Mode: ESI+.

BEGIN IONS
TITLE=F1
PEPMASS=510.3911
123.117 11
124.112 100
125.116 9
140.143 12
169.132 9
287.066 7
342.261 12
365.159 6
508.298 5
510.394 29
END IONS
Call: Fragments with one fitting formula: 140.143 C9H18N+, 124.112 C8H14N+, 123.117 C9H15+. RT 344 s.

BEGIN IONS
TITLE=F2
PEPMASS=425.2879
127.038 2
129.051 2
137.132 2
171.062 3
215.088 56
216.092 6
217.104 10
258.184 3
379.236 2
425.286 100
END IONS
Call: Likely formula C22H42O6 ([M+Na]+, ion C22H42NaO6+). Confidence 0.74. RT 354 s.
Fragment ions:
- 425.286 C22H42NaO6+ (precursor)
- 217.104 C8H18NaO5+
- 215.088 C8H16NaO5+
- 171.062 C6H12NaO4+

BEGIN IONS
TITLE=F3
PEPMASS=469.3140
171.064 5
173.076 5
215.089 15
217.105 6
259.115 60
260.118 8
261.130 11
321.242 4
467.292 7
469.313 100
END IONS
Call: Candidate ion formulas, none certain: C24H46NaO7+ (score 0.51, explains 69%). The first would be C24H46O7 as [M+Na]+. Assuming C24H46NaO7+: assigned ions: 261.130 C10H22NaO6+, 259.115 C10H20NaO6+, 217.105 C8H18NaO5+, 215.089 C8H16NaO5+, 171.064 C8H11O4+. RT 357 s.

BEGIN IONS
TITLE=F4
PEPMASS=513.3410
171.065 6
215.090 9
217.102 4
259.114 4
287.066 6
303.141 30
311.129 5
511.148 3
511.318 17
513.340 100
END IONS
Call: Likely formula C26H50O8 ([M+Na]+, ion C26H50NaO8+). A better scan would help confirm this. Confidence 0.71. RT 358 s.
Fragment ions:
- 513.340 C26H50NaO8+ (precursor)
- 303.141 C12H24NaO7+
- 259.114 C10H20NaO6+
- 215.090 C10H15O5+
- 171.065 C8H11O4+

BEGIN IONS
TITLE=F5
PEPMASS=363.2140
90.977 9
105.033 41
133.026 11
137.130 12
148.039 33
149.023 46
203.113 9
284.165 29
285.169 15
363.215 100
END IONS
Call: Not annotated. RT 360 s.

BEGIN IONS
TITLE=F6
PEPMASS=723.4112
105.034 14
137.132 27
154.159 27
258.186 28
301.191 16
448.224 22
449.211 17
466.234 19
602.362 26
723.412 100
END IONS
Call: Likely formula C43H54N4O6 ([M+H]+, ion C43H55N4O6+). Confidence 0.80. RT 362 s.
Fragment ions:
- 723.412 C43H55N4O6+ (precursor)
- 602.362 C41H48NO3+
- 466.234 C26H32N3O5+
- 449.211 C31H29O3+
- 301.191 C18H25N2O2+
- 154.159 C10H20N+
- 137.132 C10H17+
- 105.034 C7H5O+

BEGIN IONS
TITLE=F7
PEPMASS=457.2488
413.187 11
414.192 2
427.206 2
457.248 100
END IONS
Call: The ion is C29H33N2O3+. Likely class: Benzopyrans. Confidence 0.98. RT 367 s.
Fragment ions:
- 457.248 C29H33N2O3+ (precursor)
- 413.187 C26H25N2O3+ (C3H8 lost)
Possible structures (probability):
- CCN(CC)c1ccc2c(-c3ccccc3C(=O)OC)c3ccc(=[N+](CC)CC)cc-3oc2c1 as [M]+: 26%
- CCN(CC)c1ccc2c(c1)Oc1cc(N(CC)CC)ccc1C21OC(=O)c2cc(C)ccc21 as [M+H]+: 4%
- not listed: 70%

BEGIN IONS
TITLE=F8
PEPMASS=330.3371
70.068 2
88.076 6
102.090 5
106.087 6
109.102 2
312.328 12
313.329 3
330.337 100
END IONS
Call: The ion is C20H44NO2+. Likely class: Fatty Acyls. Confidence 1.00. RT 390 s.
Fragment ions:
- 330.337 C20H44NO2+ (precursor)
- 109.102 C8H13+

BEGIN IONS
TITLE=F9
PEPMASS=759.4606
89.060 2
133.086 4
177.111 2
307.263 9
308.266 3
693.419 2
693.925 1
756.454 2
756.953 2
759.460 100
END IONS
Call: Fragments with one fitting formula: 133.086 C6H13O3+, 89.060 C4H9O2+. RT 392 s.

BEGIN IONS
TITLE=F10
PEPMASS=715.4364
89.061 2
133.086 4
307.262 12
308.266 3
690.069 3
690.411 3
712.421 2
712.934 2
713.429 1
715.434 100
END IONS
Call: Fragments with one fitting formula: 133.086 C6H13O3+. RT 392 s.

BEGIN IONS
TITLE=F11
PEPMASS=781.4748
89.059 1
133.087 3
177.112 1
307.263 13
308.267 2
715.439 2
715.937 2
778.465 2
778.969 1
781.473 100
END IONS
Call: Best ion formula, uncertain: C42H69O13+. A better scan would help confirm this. Confidence 0.72. RT 392 s.
Fragment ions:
- 715.439 C41H63O10+ (CH6O3 lost)
- 307.263 C20H35O2+
- 177.112 C8H17O4+
- 133.087 C6H13O3+
- 89.059 C4H9O2+
Possible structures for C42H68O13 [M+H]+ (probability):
- Saikosaponin A, CC1OC(OC2CCC3(C)C(CCC4(C)C3C=CC35OCC6(CCC(C)(C)CC63)C(O)CC45C)C2(C)CO)C(O)C(OC2OC(CO)C(O)C(O)C2O)C1O: 30%
- not listed: 70%

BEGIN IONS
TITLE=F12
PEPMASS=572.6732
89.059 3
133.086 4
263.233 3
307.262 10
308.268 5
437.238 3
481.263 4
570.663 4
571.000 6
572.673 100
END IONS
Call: Fragments with one fitting formula: 133.086 C6H13O3+. RT 394 s.

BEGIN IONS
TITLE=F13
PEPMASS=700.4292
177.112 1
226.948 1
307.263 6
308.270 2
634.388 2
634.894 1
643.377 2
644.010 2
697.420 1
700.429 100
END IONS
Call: Unassigned. RT 403 s.

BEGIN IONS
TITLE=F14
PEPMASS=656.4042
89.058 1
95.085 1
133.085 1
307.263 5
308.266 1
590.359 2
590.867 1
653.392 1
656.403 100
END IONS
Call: Fragments with one fitting formula: 133.085 C6H13O3+, 95.085 C7H11+. RT 404 s.

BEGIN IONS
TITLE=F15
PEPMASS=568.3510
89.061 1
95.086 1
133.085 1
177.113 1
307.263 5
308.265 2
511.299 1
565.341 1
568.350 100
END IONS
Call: Fragments with one fitting formula: 133.085 C6H13O3+, 95.086 C7H11+. RT 405 s.

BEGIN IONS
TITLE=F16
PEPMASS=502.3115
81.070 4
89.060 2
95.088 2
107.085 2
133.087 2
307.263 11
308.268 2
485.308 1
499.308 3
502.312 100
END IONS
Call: Fragments with one fitting formula: 107.085 C8H11+, 89.060 C4H9O2+, 81.070 C6H9+. RT 406 s.

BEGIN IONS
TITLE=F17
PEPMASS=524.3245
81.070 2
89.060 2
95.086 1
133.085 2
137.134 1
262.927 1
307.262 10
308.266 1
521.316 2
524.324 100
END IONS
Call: Fragments with one fitting formula: 89.060 C4H9O2+. RT 406 s.

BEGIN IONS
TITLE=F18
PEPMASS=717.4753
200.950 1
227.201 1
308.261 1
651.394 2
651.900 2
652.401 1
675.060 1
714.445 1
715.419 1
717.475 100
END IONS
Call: Best ion formula, uncertain: C44H66N2O4P+. A better scan would help confirm this. RT 411 s.

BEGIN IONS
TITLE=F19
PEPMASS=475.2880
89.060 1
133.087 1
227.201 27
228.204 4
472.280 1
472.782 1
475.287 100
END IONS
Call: Fragments with one fitting formula: 89.060 C4H9O2+. Candidate ion formulas, none certain: C28H43O4S+ (score 0.44, explains 57%). RT 414 s.

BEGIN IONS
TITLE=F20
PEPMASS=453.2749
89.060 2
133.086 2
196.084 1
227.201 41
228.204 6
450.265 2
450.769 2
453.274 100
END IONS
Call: Tentatively Repaglinide, CCOc1cc(CC(=O)NC(CC(C)C)c2ccccc2N2CCCCC2)ccc1C(=O)O (C27H36N2O4, [M+H]+). A better scan would help confirm this. Confidence 0.56. RT 414 s.
Fragment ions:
- 453.274 C27H37N2O4+ (precursor)
- 227.201 C14H27O2+
Possible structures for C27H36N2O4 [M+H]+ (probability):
- Repaglinide, CCOc1cc(CC(=O)NC(CC(C)C)c2ccccc2N2CCCCC2)ccc1C(=O)O: 56%
- not listed: 44%

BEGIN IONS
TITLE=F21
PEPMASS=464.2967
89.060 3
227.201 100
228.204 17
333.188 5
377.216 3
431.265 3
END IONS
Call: Candidate ion formulas, none certain: C21H42N3O8+ (score 0.18, explains 69%). RT 415 s.

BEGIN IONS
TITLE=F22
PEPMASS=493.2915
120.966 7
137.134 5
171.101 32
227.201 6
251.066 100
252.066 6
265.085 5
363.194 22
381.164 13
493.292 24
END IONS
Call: Likely formula C22H47O8P ([M+Na]+, ion C22H47NaO8P+). Confidence 0.82. RT 423 s.
Fragment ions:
- 493.292 C22H47NaO8P+ (precursor)
- 381.164 C14H31NaO8P+
- 251.066 C7H17NaO6P+
- 227.201 C14H27O2+
- 171.101 C9H15O3+

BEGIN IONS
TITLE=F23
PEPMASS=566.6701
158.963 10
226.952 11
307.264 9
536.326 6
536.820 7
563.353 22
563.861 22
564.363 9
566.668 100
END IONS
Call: Reads as inorganic or metal-containing ion. Confidence 0.80. RT 450 s.

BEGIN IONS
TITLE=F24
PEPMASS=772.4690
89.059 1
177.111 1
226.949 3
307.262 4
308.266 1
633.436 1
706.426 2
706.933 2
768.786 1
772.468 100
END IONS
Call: Fragments with one fitting formula: 89.059 C4H9O2+. RT 451 s.

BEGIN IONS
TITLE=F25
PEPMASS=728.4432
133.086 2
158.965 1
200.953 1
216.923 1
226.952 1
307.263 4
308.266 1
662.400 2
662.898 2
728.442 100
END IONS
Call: Fragments with one fitting formula: 133.086 C6H13O3+. RT 453 s.

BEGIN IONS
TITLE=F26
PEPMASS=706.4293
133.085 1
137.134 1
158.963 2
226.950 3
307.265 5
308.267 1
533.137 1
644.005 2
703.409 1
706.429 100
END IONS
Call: Fragments with one fitting formula: 133.085 C6H13O3+. RT 453 s.

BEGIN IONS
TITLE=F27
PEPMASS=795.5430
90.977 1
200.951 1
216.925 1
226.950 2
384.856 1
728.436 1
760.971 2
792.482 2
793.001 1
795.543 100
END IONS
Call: Best ion formula, uncertain: C39H80NaO14+. This ion alone may not settle the call. RT 460 s.

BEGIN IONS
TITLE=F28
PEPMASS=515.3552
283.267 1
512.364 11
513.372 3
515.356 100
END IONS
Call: Best ion formula, uncertain: C26H52NaO8+. RT 460 s.

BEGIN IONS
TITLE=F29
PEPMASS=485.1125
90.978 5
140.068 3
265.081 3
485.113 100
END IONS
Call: Best ion formula, uncertain: C23H21F3N2NaO3S+. This ion alone may not settle the call. Confidence 0.89. RT 461 s.
Fragment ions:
- 485.113 C23H21F3N2NaO3S+ (precursor)
- 90.978 C3NaO2+

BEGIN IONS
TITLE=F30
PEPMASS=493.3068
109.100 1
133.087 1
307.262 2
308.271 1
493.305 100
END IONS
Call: Best ion formula, uncertain: C30H41N2O4+. A better scan would help confirm this. Confidence 0.76. RT 473 s.
Fragment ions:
- 493.305 C30H41N2O4+ (precursor)
- 307.262 C20H35O2+
- 109.100 C8H13+

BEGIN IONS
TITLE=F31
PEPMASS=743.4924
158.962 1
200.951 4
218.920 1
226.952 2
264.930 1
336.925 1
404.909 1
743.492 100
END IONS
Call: The ion is C38H72NaO12+. This ion alone may not settle the call. RT 481 s.

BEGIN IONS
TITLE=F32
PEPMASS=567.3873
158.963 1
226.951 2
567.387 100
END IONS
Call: Best ion formula, uncertain: C30H56NaO8+. A better scan would help confirm this. RT 484 s.

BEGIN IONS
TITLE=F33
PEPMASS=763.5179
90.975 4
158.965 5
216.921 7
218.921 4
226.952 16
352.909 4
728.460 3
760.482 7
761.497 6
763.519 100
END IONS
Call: Best ion formula, uncertain: C38H76NaO13+. A better scan would help confirm this. RT 494 s.

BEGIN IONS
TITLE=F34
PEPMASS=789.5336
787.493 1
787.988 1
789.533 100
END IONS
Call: Best ion formula, uncertain: C40H78NaO13+. This ion alone may not settle the call. RT 500 s.

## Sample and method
Source given for the study: Marine Sediment
Mass spectrometer: impact
Sample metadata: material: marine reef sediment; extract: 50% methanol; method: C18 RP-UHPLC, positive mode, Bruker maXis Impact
Study: SEED Sediment Samples Dec 2018
